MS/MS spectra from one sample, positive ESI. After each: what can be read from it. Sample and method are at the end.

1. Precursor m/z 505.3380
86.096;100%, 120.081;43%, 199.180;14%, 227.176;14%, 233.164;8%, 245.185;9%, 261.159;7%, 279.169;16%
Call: Fragment formulas: 279.169 C15H23N2O3+, 120.081 C8H10N+, 86.096 C5H12N+. [M+H]+ of C27H44N4O5; a weak lead is CC(C)CC(N)C(=O)NC(CC(C)C)C(=O)NC(CC(C)C)C(=O)NC(Cc1ccccc1)C(=O)O or something close to it. (p = 0.52). Eluted at 300 s.
Structure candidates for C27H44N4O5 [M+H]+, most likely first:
CC(C)CC(N)C(=O)NC(CC(C)C)C(=O)NC(CC(C)C)C(=O)NC(Cc1ccccc1)C(=O)O 16%
CCC(C)C(N)C(=O)NC(C(=O)NC(C(=O)NC(Cc1ccccc1)C(=O)O)C(C)CC)C(C)CC 6%
other 78%

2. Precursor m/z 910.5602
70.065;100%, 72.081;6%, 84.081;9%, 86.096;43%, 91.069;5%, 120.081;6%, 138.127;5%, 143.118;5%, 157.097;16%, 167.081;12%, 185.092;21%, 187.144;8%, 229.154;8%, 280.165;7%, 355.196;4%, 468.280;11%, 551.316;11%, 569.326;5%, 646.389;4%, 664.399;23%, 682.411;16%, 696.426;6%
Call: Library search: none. Formula: undetermined. Fragments with one fitting formula: 157.097 C7H13N2O2+, 86.096 C5H12N+, 70.065 C4H8N+. Often a marker: 86.096 (leucine or isoleucine immonium), 70.065 (proline immonium); isomers are possible. Eluted at 300 s.

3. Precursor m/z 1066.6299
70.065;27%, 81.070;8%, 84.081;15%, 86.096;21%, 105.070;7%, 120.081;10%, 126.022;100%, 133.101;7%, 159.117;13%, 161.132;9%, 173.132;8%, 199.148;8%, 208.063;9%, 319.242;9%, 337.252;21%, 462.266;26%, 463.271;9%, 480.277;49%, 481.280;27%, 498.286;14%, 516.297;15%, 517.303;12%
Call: Tentative composition C58H84N9O10+. This ion alone may not settle the call. (p = 0.66). Eluted at 301 s.

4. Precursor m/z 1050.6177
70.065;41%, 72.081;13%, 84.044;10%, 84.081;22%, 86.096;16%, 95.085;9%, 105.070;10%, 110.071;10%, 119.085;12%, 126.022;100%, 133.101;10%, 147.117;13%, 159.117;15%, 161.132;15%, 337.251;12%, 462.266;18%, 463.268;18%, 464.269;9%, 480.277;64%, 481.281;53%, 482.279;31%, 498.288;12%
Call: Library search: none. Formula: undetermined. Fragments with one fitting formula: 86.096 C5H12N+, 84.081 C5H10N+, 70.065 C4H8N+. Often a marker: 86.096 (leucine or isoleucine immonium), 84.081 (lysine or pipecolate immonium), 70.065 (proline immonium); isomers are possible. Eluted at 302 s.

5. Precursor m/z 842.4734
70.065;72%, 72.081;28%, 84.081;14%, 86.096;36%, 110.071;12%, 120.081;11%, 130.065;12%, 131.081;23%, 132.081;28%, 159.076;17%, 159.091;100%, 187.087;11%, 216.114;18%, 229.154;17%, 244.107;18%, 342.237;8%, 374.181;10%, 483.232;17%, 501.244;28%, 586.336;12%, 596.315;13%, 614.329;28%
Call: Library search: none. Formula: undetermined. Fragments with one fitting formula: 159.091 C10H11N2+, 86.096 C5H12N+, 70.065 C4H8N+. Often a marker: 159.091 (tryptophan immonium), 86.096 (leucine or isoleucine immonium), 70.065 (proline immonium); isomers are possible. Eluted at 302 s.

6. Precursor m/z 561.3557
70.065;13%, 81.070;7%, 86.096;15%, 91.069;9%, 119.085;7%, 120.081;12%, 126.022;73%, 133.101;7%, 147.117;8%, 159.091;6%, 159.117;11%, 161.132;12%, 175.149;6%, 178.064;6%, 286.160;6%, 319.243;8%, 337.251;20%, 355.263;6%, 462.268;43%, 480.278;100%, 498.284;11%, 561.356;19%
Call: Tentative composition C28H53N2O7S+. (p = 0.60). Eluted at 303 s.

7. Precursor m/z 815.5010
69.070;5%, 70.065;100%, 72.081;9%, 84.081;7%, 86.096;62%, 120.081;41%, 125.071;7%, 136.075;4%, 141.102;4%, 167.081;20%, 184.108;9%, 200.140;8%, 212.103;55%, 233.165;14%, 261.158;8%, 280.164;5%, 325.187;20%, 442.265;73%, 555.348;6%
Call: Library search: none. Formula: undetermined. Fragments with one fitting formula: 120.081 C8H10N+, 86.096 C5H12N+, 70.065 C4H8N+. Often a marker: 120.081 (phenylalanine immonium), 86.096 (leucine or isoleucine immonium), 70.065 (proline immonium); isomers are possible. Eluted at 303 s.

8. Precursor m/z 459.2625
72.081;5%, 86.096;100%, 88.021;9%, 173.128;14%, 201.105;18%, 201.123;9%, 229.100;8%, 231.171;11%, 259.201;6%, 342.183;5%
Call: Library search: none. Formula candidates: C21H39N4O5S+ (score 0.34, explains 92%). Fragments with one fitting formula: 173.128 C8H17N2O2+, 86.096 C5H12N+, 72.081 C4H10N+. Often a marker: 86.096 (leucine or isoleucine immonium); isomers are possible. Eluted at 304 s.

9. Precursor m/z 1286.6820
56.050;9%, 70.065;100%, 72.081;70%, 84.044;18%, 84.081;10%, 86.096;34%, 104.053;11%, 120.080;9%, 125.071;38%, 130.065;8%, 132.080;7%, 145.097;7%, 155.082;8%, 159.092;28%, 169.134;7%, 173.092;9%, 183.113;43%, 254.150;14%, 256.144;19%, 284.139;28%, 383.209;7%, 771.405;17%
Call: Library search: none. Formula: undetermined. Fragments with one fitting formula: 125.071 C6H9N2O+, 72.081 C4H10N+, 70.065 C4H8N+. Often a marker: 70.065 (proline immonium); isomers are possible. Eluted at 304 s.

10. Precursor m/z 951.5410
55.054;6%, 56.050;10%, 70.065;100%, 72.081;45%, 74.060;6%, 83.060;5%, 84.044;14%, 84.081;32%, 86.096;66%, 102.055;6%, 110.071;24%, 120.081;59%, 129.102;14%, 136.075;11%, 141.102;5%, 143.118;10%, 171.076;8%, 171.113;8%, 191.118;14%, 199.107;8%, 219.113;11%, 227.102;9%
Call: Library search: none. Formula: undetermined. Fragments with one fitting formula: 120.081 C8H10N+, 86.096 C5H12N+, 70.065 C4H8N+. Often a marker: 120.081 (phenylalanine immonium), 86.096 (leucine or isoleucine immonium), 70.065 (proline immonium); isomers are possible. Eluted at 305 s.

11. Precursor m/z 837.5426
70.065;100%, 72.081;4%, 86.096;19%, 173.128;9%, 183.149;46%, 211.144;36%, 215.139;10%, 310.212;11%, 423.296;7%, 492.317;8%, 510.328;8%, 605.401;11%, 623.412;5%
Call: Tentative composition C41H73N8O10+. (p = 0.69). Eluted at 305 s.

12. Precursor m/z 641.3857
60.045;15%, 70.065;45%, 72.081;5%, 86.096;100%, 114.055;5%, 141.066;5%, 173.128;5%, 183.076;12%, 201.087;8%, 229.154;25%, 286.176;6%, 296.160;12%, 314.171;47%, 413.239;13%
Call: Likely formula C30H52N6O9 ([M+H]+, ion C30H53N6O9+). (p = 0.80). Eluted at 305 s.

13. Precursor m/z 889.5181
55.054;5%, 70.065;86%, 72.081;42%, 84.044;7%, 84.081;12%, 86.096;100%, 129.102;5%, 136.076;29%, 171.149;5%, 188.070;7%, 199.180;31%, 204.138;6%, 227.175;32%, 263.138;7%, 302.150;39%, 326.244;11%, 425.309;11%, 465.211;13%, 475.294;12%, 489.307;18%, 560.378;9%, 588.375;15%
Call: Main product ions: 86.096 C5H12N+, 70.065 C4H8N+. [M+H]+ of C47H68N8O9; a weak lead is CC(C)CC(N)C(=O)NC(CC(C)C)C(=O)NC(C(=O)NC(C(=O)NC(Cc1ccc(O)cc1)C(=O)N1CCCC1C(=O)NC(Cc1c[nH]c2ccccc12)C(=O)O)C(C)C)C(C)C or something close to it. (p = 0.62). Eluted at 305 s.
Structure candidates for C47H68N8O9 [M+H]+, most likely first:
CC(C)CC(N)C(=O)NC(CC(C)C)C(=O)NC(C(=O)NC(C(=O)NC(Cc1ccc(O)cc1)C(=O)N1CCCC1C(=O)NC(Cc1c[nH]c2ccccc12)C(=O)O)C(C)C)C(C)C 62%
other 38%

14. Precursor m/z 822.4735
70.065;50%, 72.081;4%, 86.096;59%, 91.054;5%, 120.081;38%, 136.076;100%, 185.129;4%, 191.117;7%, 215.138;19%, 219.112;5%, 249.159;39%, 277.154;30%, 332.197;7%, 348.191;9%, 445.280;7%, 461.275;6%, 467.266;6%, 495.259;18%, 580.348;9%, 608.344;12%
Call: Likely formula C43H63N7O9 ([M+H]+, ion C43H64N7O9+). This scan alone may not settle the call. (p = 0.80). Eluted at 306 s.

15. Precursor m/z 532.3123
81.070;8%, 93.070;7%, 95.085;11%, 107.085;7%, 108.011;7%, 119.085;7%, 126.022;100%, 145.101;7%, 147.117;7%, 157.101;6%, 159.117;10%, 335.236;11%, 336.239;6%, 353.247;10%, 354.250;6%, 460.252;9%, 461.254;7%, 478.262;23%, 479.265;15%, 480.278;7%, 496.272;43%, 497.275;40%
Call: Likely formula C26H43NO7S ([M+NH4]+, ion C26H47N2O7S+). What was isolated is the M+1 isotope of that ion. (p = 0.91). Eluted at 308 s.

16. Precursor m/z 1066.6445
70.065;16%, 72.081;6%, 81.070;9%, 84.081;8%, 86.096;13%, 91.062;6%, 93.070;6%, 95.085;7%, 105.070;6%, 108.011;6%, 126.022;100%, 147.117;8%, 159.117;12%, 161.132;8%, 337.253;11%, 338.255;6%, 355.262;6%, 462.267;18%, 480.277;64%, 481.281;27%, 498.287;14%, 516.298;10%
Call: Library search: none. Formula: undetermined. Fragments with one fitting formula: 159.117 C12H15+, 86.096 C5H12N+, 70.065 C4H8N+. Often a marker: 70.065 (proline immonium); isomers are possible. Eluted at 309 s.

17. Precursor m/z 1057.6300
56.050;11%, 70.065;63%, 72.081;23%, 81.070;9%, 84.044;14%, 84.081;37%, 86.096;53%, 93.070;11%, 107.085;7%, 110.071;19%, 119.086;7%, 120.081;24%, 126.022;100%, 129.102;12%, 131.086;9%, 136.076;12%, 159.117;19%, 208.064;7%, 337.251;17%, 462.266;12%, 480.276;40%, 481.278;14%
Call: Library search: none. Formula: undetermined. Fragments with one fitting formula: 86.096 C5H12N+, 84.081 C5H10N+, 70.065 C4H8N+. Often a marker: 86.096 (leucine or isoleucine immonium), 84.081 (lysine or pipecolate immonium), 70.065 (proline immonium); isomers are possible. Eluted at 309 s.

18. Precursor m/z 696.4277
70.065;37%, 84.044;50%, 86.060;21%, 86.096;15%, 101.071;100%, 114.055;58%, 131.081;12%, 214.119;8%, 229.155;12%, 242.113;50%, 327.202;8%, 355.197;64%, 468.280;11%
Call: Peaks explained: 242.113 C10H16N3O4+, 114.055 C5H8NO2+, 101.071 C4H9N2O+, 86.060 C4H8NO+, 84.044 C4H6NO+, 70.065 C4H8N+. Tentative composition C33H58N7O9+. (p = 0.69). Eluted at 312 s.

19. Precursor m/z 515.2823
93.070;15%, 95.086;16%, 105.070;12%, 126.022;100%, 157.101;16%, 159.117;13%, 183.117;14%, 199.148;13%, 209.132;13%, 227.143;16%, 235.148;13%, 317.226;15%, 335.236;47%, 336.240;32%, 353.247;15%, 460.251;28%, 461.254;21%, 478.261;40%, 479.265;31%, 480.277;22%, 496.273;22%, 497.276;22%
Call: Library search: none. Formula: undetermined. Fragments with one fitting formula: 157.101 C12H13+, 95.086 C7H11+, 93.070 C7H9+. Eluted at 312 s.

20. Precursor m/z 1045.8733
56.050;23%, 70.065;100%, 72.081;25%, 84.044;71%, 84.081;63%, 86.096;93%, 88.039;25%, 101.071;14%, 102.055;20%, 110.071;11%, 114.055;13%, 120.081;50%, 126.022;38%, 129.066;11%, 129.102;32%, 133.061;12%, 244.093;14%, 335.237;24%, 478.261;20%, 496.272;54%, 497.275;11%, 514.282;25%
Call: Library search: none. Formula: undetermined. Fragments with one fitting formula: 86.096 C5H12N+, 84.044 C4H6NO+, 70.065 C4H8N+. Often a marker: 86.096 (leucine or isoleucine immonium), 84.044 (glutamate or glutamine fragment), 70.065 (proline immonium); isomers are possible. Eluted at 313 s.

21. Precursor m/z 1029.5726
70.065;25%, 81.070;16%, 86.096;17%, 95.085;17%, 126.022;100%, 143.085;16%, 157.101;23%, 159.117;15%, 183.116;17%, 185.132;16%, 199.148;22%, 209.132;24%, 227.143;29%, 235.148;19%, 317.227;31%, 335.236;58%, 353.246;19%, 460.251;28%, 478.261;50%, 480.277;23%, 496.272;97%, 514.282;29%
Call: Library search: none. Formula: undetermined. Fragments with one fitting formula: 157.101 C12H13+, 86.096 C5H12N+, 70.065 C4H8N+. Often a marker: 86.096 (leucine or isoleucine immonium), 70.065 (proline immonium); isomers are possible. Eluted at 313 s.

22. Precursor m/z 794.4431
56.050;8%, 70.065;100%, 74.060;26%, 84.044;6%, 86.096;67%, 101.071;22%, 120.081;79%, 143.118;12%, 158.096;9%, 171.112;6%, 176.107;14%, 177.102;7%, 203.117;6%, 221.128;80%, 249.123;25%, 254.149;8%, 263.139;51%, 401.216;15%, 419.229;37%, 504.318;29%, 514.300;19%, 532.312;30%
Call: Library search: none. Formula: undetermined. Fragments with one fitting formula: 120.081 C8H10N+, 86.096 C5H12N+, 70.065 C4H8N+. Often a marker: 120.081 (phenylalanine immonium), 86.096 (leucine or isoleucine immonium), 70.065 (proline immonium); isomers are possible. Eluted at 314 s.

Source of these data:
Species: Mus musculus
Mass spectrometer: Q Exactive
Genotype: wild type
Material: duodenum
Extract: 70% methanol
Project: BAAT knockout mouse metabolome
